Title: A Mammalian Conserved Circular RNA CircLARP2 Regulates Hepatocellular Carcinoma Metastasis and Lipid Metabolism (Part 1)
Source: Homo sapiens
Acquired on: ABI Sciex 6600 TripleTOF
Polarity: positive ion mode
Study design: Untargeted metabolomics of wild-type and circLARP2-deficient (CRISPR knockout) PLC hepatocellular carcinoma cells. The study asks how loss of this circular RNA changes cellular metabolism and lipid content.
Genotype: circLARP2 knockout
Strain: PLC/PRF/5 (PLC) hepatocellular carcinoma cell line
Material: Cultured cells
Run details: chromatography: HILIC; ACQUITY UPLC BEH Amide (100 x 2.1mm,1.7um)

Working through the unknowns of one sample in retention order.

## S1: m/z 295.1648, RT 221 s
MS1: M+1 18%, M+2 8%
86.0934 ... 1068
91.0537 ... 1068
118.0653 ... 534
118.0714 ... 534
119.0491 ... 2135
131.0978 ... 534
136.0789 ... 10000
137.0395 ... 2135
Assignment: Composition C15H23N2O4+; not identified further. This scan alone may not settle the call. Much of the strong signal is not assigned to this ion.

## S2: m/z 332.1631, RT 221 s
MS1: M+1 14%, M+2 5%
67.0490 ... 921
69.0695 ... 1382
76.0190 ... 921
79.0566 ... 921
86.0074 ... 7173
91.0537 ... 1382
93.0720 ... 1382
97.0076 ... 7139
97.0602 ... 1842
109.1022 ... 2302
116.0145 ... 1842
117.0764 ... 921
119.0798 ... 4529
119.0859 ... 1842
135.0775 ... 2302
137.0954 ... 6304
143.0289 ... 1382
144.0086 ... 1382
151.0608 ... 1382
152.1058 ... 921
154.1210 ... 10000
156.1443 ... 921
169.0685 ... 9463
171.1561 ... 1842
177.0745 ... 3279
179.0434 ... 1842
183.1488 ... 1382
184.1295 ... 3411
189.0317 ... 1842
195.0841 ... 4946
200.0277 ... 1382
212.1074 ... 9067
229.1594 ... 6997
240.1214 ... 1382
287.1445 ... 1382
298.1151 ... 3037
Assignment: Low-mass fragments fit 119.0859 C9H11+, 109.1022 C8H13+, 69.0695 C5H9+. Tentative formulas, best first: C14H26N3O4S+, score 0.41. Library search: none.

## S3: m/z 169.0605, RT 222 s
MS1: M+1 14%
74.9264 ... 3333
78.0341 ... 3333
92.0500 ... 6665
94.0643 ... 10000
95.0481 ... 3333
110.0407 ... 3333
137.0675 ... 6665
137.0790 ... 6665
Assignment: Ion C7H9N2O3+, likely [M+H]+ of C7H8N2O3; structure open. This scan alone may not settle the call.

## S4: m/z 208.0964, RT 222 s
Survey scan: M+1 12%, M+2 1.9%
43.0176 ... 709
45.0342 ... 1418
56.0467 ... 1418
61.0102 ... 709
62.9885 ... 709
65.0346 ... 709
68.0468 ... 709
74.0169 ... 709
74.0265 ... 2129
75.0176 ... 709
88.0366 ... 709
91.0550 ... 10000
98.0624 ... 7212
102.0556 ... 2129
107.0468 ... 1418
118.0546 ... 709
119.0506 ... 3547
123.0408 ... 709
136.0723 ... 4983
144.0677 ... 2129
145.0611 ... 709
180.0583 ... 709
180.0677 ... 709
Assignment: Composition C11H14NO3+; not identified further. This scan alone may not settle the call.

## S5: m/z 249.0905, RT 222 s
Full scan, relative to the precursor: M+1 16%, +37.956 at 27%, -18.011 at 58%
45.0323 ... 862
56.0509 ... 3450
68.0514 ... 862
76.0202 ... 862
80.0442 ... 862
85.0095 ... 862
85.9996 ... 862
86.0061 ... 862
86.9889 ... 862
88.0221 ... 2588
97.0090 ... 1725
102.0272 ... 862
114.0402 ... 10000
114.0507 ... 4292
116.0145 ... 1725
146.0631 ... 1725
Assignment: Ion formula probably C9H17N2O4S+. This scan alone may not settle the call.

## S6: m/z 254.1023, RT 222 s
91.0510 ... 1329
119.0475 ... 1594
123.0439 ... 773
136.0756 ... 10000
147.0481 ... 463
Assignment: Tentatively N-Lactoyl-tyrosine (N-Lac-Tyr), CC(O)C(=O)NC(Cc1ccc(O)cc1)C(=O)O (C12H15NO5, [M+H]+). Class: Carboxylic acids and derivatives.
Structure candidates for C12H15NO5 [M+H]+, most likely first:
  N-Lactoyl-tyrosine (N-Lac-Tyr), CC(O)C(=O)NC(Cc1ccc(O)cc1)C(=O)O, p=0.67
  something else, p=0.33

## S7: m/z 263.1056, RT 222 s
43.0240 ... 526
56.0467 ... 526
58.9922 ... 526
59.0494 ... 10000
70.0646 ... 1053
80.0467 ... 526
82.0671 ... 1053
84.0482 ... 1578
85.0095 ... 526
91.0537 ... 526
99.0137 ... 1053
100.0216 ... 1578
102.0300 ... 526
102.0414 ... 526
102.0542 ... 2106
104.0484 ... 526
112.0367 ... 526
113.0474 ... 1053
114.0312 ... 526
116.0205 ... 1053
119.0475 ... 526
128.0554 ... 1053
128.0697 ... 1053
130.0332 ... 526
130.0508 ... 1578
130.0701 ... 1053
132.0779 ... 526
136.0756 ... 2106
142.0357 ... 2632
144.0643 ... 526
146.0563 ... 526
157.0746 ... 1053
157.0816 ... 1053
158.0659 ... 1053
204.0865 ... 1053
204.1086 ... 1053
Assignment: Low-mass fragments fit 102.0542 C4H8NO2+, 70.0646 C4H8N+, 59.0494 C3H7O+. Tentative formulas, best first: C10H19N2O4S+, score 0.33. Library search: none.

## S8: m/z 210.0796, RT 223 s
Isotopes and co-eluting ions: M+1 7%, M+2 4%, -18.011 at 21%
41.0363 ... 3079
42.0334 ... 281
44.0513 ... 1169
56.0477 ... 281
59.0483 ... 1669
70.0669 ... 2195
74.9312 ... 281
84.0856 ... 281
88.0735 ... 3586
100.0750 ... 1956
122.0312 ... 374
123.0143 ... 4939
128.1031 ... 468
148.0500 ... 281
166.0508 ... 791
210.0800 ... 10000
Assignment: Ion formula probably C7H16NO4S+. This scan alone may not settle the call.

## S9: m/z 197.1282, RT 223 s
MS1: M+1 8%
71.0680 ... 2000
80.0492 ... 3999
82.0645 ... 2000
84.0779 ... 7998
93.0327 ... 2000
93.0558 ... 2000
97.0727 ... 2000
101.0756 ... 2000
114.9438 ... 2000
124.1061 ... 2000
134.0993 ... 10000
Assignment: Composition C10H17N2O2+; not identified further. This scan alone may not settle the call. Much of the strong signal is not assigned to this ion.

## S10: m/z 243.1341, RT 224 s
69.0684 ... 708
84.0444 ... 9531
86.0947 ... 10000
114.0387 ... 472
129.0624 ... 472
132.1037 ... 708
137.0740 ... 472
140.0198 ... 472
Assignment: Ion formula probably C11H19N2O4+. This scan alone may not settle the call. Much of the strong signal is not assigned to this ion.

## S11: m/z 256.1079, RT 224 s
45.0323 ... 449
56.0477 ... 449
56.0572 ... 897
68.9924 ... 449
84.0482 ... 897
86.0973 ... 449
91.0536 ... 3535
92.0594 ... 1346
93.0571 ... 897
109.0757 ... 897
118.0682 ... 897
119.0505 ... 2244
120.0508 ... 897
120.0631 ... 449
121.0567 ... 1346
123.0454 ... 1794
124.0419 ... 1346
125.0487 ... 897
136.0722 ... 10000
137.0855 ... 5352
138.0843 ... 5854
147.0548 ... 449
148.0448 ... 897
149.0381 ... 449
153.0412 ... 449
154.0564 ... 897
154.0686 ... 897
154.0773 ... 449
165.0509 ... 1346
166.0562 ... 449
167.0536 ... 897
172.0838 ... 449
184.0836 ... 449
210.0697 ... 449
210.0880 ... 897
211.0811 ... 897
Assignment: Ion formula probably C12H16NO5+. The selected precursor is its M+2 isotope peak.

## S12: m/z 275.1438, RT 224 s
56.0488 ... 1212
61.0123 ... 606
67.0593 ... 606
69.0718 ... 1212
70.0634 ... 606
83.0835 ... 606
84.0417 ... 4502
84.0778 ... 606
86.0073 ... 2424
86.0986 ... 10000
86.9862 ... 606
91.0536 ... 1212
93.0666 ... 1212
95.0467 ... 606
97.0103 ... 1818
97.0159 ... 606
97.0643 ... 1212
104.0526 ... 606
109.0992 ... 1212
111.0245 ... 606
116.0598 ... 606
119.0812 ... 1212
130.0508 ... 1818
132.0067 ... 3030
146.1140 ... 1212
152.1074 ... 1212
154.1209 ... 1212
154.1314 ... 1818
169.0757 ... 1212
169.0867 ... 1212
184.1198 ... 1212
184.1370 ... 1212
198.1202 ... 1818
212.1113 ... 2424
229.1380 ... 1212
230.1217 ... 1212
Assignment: Losses from the precursor: CH3NO to 230.1217, CH2O2 to 229.1380. Composition C12H23N2O3S+; not identified further. This scan alone may not settle the call.

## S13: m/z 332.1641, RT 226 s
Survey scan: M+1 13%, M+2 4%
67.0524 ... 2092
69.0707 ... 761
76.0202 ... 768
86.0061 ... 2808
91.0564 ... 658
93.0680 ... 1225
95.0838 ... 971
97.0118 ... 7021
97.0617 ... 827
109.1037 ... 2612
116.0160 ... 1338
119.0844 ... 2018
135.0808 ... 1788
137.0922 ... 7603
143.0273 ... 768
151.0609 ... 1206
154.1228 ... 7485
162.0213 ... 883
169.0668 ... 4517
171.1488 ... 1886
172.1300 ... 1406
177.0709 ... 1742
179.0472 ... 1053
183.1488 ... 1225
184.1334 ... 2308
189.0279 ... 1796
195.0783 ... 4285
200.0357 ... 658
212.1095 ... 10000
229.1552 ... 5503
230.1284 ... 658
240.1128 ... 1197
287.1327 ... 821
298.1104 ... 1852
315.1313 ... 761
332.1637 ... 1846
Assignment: Low-mass fragments fit 69.0707 C5H9+. Tentative formulas, best first: C14H26N3O4S+, score 0.10. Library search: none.

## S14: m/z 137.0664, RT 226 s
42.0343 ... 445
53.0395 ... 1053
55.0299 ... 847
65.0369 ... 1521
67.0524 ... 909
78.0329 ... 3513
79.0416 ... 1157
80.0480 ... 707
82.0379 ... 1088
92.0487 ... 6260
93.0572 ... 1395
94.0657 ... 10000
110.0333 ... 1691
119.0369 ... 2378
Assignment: No confident formula. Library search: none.

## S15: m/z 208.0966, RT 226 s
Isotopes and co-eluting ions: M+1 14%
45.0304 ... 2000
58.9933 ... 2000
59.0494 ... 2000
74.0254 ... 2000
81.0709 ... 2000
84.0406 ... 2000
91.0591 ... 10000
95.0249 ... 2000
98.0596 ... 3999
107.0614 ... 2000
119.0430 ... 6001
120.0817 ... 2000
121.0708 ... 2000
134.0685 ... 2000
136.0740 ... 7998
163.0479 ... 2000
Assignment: Fragment formulas: 120.0817 C8H10N+, 98.0596 C5H8NO+, 81.0709 C6H9+, 59.0494 C3H7O+. Ion formula probably C11H14NO3+. Much of the strong signal is not assigned to this ion.
